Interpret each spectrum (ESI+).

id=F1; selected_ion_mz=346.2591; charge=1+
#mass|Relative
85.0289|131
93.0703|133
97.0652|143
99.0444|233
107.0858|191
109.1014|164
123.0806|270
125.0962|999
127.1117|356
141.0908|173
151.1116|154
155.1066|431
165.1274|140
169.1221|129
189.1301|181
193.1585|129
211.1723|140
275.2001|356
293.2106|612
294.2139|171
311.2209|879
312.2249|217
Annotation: C18H36NO5+; most likely C18H32O5 as [M+NH4]+. No structure assigned. Retention 208 s.
Peaks:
  85.0289 C4H5O2+
  93.0703 C7H9+
  97.0652 C6H9O+
  99.0444 C5H7O2+
  107.0858 C8H11+
  109.1014 C8H13+
  127.1117 C8H15O+
  141.0908 C8H13O2+
  151.1116 C10H15O+
  155.1066 C9H15O2+
  165.1274 C11H17O+
  169.1221 C10H17O2+
  275.2001 C18H27O2+
  293.2106 C18H29O3+
  311.2209 C18H31O4+

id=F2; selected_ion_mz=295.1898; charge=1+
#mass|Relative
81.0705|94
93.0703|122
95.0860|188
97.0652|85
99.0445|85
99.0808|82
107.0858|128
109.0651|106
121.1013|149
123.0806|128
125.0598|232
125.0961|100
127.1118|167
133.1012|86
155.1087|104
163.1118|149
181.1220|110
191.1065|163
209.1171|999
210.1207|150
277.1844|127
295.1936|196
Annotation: C17H27O4+; most likely C17H26O4 as [M+H]+. No structure assigned. Retention 210 s.
Peaks:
  81.0705 C6H9+
  93.0703 C7H9+
  95.0860 C7H11+
  97.0652 C6H9O+
  99.0445 C5H7O2+
  99.0808 C6H11O+
  107.0858 C8H11+
  109.0651 C7H9O+
  125.0598 C7H9O2+
  127.1118 C8H15O+
  163.1118 C11H15O+
  181.1220 C11H17O2+
  191.1065 C12H15O2+
  209.1171 C12H17O3+
  295.1936 precursor

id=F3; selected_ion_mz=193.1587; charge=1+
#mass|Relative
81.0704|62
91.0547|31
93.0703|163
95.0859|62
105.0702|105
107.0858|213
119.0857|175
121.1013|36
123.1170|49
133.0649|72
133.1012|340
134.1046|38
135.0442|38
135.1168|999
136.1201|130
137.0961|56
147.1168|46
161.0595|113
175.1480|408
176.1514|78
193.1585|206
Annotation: C13H21O+; most likely C13H20O as [M+H]+. No structure assigned. Retention 211 s.
Peaks:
  81.0704 C6H9+
  93.0703 C7H9+
  95.0859 C7H11+
  105.0702 C8H9+
  107.0858 C8H11+
  119.0857 C9H11+
  123.1170 C9H15+
  135.1168 C10H15+
  137.0961 C9H13O+
  147.1168 C11H15+
  175.1480 C13H19+
  193.1585 precursor
Chance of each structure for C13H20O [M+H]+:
  Ionone, CC(=O)C=CC1C(C)=CCCC1(C)C (0.08)
  1-(3-methyl-6-prop-1-en-2-ylcyclohex-2-en-1-yl)propan-2-one, C=C(C)C1CCC(C)=CC1CC(C)=O (0.05)
  pseudoionone, CC(=O)C=CC=C(C)CCC=C(C)C (0.04)
  something else (0.83)

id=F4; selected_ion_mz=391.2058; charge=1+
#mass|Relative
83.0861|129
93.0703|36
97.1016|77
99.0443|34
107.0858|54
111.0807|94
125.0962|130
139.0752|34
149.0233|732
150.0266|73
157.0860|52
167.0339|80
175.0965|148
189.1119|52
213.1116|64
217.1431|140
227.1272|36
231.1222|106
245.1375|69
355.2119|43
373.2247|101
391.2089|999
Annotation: Fragments with one fitting formula: 157.0860 C8H13O3+, 111.0807 C7H11O+, 107.0858 C8H11+, 97.1016 C7H13+, 83.0861 C6H11+. No formula scored well. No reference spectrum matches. Retention 212 s.

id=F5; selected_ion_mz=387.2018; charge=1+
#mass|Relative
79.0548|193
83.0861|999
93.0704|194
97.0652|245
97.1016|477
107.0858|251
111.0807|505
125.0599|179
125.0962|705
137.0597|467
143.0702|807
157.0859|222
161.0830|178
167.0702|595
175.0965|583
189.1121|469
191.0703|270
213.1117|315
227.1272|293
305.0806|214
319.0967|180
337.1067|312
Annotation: Tentative formulas, best first: C19H31O8+ (88% of fragment height). Under C19H31O8+: fragment formulas: 227.1272 C12H19O4+, 213.1117 C11H17O4+, 191.0703 C11H11O3+, 189.1121 C9H17O4+, 175.0965 C8H15O4+, 167.0702 C9H11O3+, 157.0859 C8H13O3+, 143.0702 C7H11O3+, 137.0597 C8H9O2+, 125.0599 C7H9O2+, 111.0807 C7H11O+, 107.0858 C8H11+, 97.1016 C7H13+, 97.0652 C6H9O+, 93.0704 C7H9+, 83.0861 C6H11+, 79.0548 C6H7+. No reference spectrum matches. Retention 213 s.

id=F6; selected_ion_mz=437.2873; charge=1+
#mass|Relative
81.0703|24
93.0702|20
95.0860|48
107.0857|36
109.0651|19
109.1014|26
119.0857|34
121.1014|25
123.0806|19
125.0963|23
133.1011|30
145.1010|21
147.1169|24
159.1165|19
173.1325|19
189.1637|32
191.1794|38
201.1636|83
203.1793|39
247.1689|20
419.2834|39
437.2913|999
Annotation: Best ion formula, uncertain: C25H41O6+. Retention 213 s.
Peaks:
  81.0703 C6H9+
  93.0702 C7H9+
  95.0860 C7H11+
  107.0857 C8H11+
  109.0651 C7H9O+
  109.1014 C8H13+
  119.0857 C9H11+
  145.1010 C11H13+
  147.1169 C11H15+
  159.1165 C12H15+
  173.1325 C13H17+
  189.1637 C14H21+
  191.1794 C14H23+
  201.1636 C15H21+
  203.1793 C15H23+
  247.1689 C16H23O2+
  437.2913 precursor

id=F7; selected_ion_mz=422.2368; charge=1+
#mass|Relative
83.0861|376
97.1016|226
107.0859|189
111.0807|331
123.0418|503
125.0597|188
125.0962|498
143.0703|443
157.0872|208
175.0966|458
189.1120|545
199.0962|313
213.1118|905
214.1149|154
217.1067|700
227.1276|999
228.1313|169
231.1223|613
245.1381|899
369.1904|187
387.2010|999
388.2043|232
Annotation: Best ion formula, uncertain: C19H36NO9+. Retention 213 s.
Peaks:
  83.0861 C6H11+
  97.1016 C7H13+
  107.0859 C8H11+
  111.0807 C7H11O+
  125.0597 C7H9O2+
  143.0703 C7H11O3+
  175.0966 C8H15O4+
  189.1120 C9H17O4+
  199.0962 C10H15O4+
  213.1118 C11H17O4+
  217.1067 C10H17O5+
  227.1276 C12H19O4+
  231.1223 C11H19O5+
  245.1381 C12H21O5+
  369.1904 C19H29O7+
  387.2010 C19H31O8+

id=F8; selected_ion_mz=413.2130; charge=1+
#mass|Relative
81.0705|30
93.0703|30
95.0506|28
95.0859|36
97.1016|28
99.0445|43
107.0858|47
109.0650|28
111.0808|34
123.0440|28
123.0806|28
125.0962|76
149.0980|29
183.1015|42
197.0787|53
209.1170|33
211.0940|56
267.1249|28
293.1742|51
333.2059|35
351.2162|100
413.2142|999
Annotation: C19H34NaO8+; most likely C19H34O8 as [M+Na]+. No structure assigned. Another ion of the same compound would help confirm this. Retention 215 s.
Peaks:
  81.0705 C6H9+
  93.0703 C7H9+
  95.0859 C7H11+
  97.1016 C7H13+
  99.0445 C5H7O2+
  107.0858 C8H11+
  109.0650 C7H9O+
  111.0808 C7H11O+
  123.0440 C7H7O2+
  183.1015 C10H15O3+
  197.0787 C8H14NaO4+
  209.1170 C12H17O3+
  211.0940 C9H16NaO4+
  293.1742 C17H25O4+
  413.2142 precursor

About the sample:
Source: Homo sapiens
Mass spectrometer: Q Exactive
Material: skin swab
Project: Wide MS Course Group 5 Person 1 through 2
